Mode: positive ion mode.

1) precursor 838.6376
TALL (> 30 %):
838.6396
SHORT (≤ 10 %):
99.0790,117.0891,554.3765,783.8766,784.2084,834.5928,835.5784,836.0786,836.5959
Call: Best ion formula, uncertain: C46H89NNaO10+. Another ion of the same compound would help confirm this. Observed at 9.9 min.

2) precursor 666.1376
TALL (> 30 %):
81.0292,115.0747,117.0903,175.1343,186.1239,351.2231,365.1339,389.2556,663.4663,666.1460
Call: Likely inorganic or metal-containing ion. This scan alone may not settle the call. Confidence 0.76. Observed at 9.9 min.

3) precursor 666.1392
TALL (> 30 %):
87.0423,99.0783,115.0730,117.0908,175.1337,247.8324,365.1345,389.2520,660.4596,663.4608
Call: Likely inorganic or metal-containing ion. This scan alone may not settle the call. Confidence 0.78. Observed at 9.9 min.

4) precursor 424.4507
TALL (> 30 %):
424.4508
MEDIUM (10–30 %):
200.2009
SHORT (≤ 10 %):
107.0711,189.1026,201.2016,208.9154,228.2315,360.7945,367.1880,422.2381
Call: Best ion formula, uncertain: C28H58NO+. Observed at 9.9 min.

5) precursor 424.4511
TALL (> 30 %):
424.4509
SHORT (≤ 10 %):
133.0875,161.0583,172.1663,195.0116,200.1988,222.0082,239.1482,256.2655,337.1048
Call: Best ion formula, uncertain: C28H58NO+. This scan alone may not settle the call. Observed at 10.0 min.

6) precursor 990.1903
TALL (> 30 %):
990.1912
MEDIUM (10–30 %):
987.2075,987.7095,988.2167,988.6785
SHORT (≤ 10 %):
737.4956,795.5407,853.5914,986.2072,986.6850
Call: No confident match or formula. Observed at 10.0 min.

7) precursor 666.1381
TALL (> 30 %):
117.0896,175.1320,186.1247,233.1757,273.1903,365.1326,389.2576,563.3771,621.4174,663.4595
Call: Likely inorganic or metal-containing ion. This scan alone may not settle the call. Confidence 0.77. Observed at 10.0 min.

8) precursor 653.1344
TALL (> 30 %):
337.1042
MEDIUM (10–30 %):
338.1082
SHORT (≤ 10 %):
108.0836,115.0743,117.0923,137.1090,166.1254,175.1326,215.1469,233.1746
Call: Tentative formulas, best first: C20H33N2O20S+ (60% of fragment height). Observed at 10.0 min.

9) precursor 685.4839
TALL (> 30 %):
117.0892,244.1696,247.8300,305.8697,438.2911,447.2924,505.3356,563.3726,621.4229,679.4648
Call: Unknown. Observed at 10.3 min.

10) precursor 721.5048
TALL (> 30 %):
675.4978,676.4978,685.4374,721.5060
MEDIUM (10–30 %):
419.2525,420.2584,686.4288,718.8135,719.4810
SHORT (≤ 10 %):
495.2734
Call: Losses from the precursor: CH2O2 to 675.4978. Observed at 10.3 min.

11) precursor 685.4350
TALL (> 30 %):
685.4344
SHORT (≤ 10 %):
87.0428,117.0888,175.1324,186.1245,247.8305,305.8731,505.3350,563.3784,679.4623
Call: Best ion formula, uncertain: C42H63NaO4P+. Another ion of the same compound would help confirm this. Observed at 10.3 min.

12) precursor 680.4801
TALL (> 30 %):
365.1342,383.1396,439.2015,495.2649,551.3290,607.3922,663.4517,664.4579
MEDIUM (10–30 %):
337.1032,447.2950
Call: Likely Tris(2,4-di-tert-butylphenyl)phosphate, CC(C)(C)c1ccc(OP(=O)(Oc2ccc(C(C)(C)C)cc2C(C)(C)C)Oc2ccc(C(C)(C)C)cc2C(C)(C)C)c(C(C)(C)C)c1 (C42H63O4P, [M+NH4]+). Class: Organic phosphoric acids and derivatives. Confidence 0.79. Observed at 10.3 min.
Possible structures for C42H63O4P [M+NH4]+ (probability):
  79% Tris(2,4-di-tert-butylphenyl)phosphate, CC(C)(C)c1ccc(OP(=O)(Oc2ccc(C(C)(C)C)cc2C(C)(C)C)Oc2ccc(C(C)(C)C)cc2C(C)(C)C)c(C(C)(C)C)c1
  21% other
Annotated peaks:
  663.4517 = C42H64O4P+
  607.3922 = C38H56O4P+
  551.3290 = C34H48O4P+
  495.2649 = C30H40O4P+
  439.2015 = C26H32O4P+
  383.1396 = C22H24O4P+

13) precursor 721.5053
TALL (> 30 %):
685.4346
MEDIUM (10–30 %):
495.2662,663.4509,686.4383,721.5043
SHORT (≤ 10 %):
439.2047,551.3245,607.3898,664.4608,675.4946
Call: Best ion formula, uncertain: C44H70N2O4P+. Another ion of the same compound would help confirm this. Some main peaks are unassigned, so the spectrum may be mixed. Observed at 10.3 min.

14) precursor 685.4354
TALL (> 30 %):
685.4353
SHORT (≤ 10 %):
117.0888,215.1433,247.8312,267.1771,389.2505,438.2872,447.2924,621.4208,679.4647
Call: Best ion formula, uncertain: C42H63NaO4P+. Another ion of the same compound would help confirm this. Observed at 10.3 min.

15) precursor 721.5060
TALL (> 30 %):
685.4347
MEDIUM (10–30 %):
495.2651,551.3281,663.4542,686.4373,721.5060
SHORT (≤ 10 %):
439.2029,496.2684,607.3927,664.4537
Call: Best ion formula, uncertain: C44H70N2O4P+. Another ion of the same compound would help confirm this. Some main peaks are unassigned, so the spectrum may be mixed. Observed at 10.3 min.

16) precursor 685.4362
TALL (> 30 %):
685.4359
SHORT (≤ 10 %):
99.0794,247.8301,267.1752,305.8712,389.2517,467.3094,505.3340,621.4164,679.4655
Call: Best ion formula, uncertain: C42H63NaO4P+. Another ion of the same compound would help confirm this. Observed at 10.3 min.

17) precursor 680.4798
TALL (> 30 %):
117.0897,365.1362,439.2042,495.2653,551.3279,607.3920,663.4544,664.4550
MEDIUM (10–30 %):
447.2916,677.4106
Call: Best ion formula, uncertain: C42H67NO4P+. Confidence 0.58. Observed at 10.3 min.
Annotated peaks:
  663.4544 = C42H64O4P+
  607.3920 = C38H56O4P+
  551.3279 = C34H48O4P+
  495.2653 = C30H40O4P+
  447.2916 = C26H42NO3P+•
  439.2042 = C26H32O4P+

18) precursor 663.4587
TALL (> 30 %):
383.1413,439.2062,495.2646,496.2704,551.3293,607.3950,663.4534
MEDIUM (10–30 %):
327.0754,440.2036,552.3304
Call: Likely Tris(2,4-di-tert-butylphenyl)phosphate, CC(C)(C)c1ccc(OP(=O)(Oc2ccc(C(C)(C)C)cc2C(C)(C)C)Oc2ccc(C(C)(C)C)cc2C(C)(C)C)c(C(C)(C)C)c1 (C42H63O4P, [M+H]+). Confidence 0.81. Observed at 10.3 min.
Possible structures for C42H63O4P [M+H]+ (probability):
  81% Tris(2,4-di-tert-butylphenyl)phosphate, CC(C)(C)c1ccc(OP(=O)(Oc2ccc(C(C)(C)C)cc2C(C)(C)C)Oc2ccc(C(C)(C)C)cc2C(C)(C)C)c(C(C)(C)C)c1
  19% other
Annotated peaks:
  663.4534 = C42H64O4P+ precursor
  551.3293 = C34H48O4P+
  495.2646 = C30H40O4P+
  383.1413 = C22H24O4P+

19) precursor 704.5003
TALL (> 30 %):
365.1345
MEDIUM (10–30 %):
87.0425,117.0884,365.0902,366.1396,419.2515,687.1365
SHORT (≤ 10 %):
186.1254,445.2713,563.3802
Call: Tentative formulas, best first: C43H66N3O5+ (78% of fragment height). Observed at 10.4 min.

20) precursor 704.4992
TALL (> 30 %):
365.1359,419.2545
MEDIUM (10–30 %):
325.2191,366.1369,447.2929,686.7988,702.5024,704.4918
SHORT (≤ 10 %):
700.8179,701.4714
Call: Unknown. Observed at 10.4 min.

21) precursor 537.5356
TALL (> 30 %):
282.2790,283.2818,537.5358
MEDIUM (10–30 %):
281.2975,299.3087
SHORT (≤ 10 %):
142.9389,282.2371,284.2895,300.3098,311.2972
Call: [M+H]+ of C34H68N2O2; a weak lead is N-[2-(hexadecanoylamino)ethyl]hexadecanamide, CCCCCCCCCCCCCCCC(=O)NCCNC(=O)CCCCCCCCCCCCCCC or something close to it. This scan alone may not settle the call. Confidence 0.70. Observed at 10.4 min.
Possible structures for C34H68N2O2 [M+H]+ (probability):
  70% N-[2-(hexadecanoylamino)ethyl]hexadecanamide, CCCCCCCCCCCCCCCC(=O)NCCNC(=O)CCCCCCCCCCCCCCC
  30% other
Annotated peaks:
  537.5358 = C34H69N2O2+ precursor
  282.2790 = C18H36NO+

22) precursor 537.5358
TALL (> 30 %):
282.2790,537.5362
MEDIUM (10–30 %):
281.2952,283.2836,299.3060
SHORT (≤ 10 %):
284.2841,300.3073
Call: [M+H]+ of C34H68N2O2; a weak lead is N-[2-(hexadecanoylamino)ethyl]hexadecanamide, CCCCCCCCCCCCCCCC(=O)NCCNC(=O)CCCCCCCCCCCCCCC or something close to it. Confidence 0.68. Observed at 10.5 min.
Possible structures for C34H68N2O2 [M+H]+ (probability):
  68% N-[2-(hexadecanoylamino)ethyl]hexadecanamide, CCCCCCCCCCCCCCCC(=O)NCCNC(=O)CCCCCCCCCCCCCCC
  32% other
Annotated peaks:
  537.5362 = C34H69N2O2+ precursor
  299.3060 = C18H39N2O+
  282.2790 = C18H36NO+
  281.2952 = C18H37N2+

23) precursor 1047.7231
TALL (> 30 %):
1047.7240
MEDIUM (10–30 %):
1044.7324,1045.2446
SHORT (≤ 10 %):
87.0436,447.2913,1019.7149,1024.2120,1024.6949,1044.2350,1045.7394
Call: Small ions: 87.0436 C4H7O2+. Observed at 10.5 min.

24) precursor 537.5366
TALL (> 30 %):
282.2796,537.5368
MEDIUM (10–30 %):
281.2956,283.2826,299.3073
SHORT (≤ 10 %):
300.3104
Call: [M+H]+ of C34H68N2O2; a weak lead is N-[2-(hexadecanoylamino)ethyl]hexadecanamide, CCCCCCCCCCCCCCCC(=O)NCCNC(=O)CCCCCCCCCCCCCCC or something close to it. This scan alone may not settle the call. Confidence 0.70. Observed at 10.5 min.
Possible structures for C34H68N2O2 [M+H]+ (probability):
  70% N-[2-(hexadecanoylamino)ethyl]hexadecanamide, CCCCCCCCCCCCCCCC(=O)NCCNC(=O)CCCCCCCCCCCCCCC
  30% other
Annotated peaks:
  537.5368 = C34H69N2O2+ precursor
  282.2796 = C18H36NO+
  281.2956 = C18H37N2+

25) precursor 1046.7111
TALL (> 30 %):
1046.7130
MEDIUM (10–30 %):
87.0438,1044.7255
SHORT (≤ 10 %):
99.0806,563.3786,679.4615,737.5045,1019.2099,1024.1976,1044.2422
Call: Small ions: 99.0806 C6H11O+, 87.0438 C4H7O2+. Observed at 10.5 min.

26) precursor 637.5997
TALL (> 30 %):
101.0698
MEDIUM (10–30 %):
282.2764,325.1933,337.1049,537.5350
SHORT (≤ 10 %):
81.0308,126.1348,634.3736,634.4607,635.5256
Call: Likely inorganic or metal-containing ion. This scan alone may not settle the call. Confidence 0.78. Observed at 10.5 min.

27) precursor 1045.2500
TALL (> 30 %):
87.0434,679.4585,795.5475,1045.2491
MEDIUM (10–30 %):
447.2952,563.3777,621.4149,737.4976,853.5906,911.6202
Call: Small ions: 87.0434 C4H7O2+. Observed at 10.6 min.

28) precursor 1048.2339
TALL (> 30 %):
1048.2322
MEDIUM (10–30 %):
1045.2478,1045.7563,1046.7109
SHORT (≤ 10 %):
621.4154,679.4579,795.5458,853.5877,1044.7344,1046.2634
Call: No confident match or formula. Observed at 10.6 min.

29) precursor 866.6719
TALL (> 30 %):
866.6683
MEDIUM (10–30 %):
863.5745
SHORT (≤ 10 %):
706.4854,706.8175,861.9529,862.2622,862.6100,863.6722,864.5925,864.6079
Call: Best ion formula, uncertain: C48H93NNaO10+. Another ion of the same compound would help confirm this. Observed at 10.6 min.

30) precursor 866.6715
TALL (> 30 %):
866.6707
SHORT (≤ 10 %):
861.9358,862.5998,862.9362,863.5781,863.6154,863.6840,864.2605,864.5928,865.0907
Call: Best ion formula, uncertain: C48H93NNaO10+. Another ion of the same compound would help confirm this. Observed at 10.6 min.

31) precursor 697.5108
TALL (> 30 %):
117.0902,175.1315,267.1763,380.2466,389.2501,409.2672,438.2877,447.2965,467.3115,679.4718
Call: No annotation. Observed at 10.6 min.

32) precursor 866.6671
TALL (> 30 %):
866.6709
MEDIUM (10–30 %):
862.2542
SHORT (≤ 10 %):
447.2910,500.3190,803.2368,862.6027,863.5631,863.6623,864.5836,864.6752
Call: Best ion formula, uncertain: C48H93NNaO10+. Another ion of the same compound would help confirm this. Observed at 10.7 min.

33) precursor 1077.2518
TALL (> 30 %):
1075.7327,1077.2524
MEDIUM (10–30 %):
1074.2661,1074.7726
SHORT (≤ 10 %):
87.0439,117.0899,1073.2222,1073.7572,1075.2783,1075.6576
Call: Small ions: 87.0439 C4H7O2+. Observed at 10.8 min.

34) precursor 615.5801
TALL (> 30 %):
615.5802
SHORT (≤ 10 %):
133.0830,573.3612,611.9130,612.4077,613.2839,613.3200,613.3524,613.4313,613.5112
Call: Best ion formula, uncertain: C38H76N2NaO2+. Another ion of the same compound would help confirm this. Observed at 10.9 min.

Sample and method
Organism or sample type: Homo sapiens
Instrument: maXis
Study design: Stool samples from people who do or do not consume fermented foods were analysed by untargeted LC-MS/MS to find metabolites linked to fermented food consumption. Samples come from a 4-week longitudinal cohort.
Sample metadata: material: feces
Title: Danone fermentation study
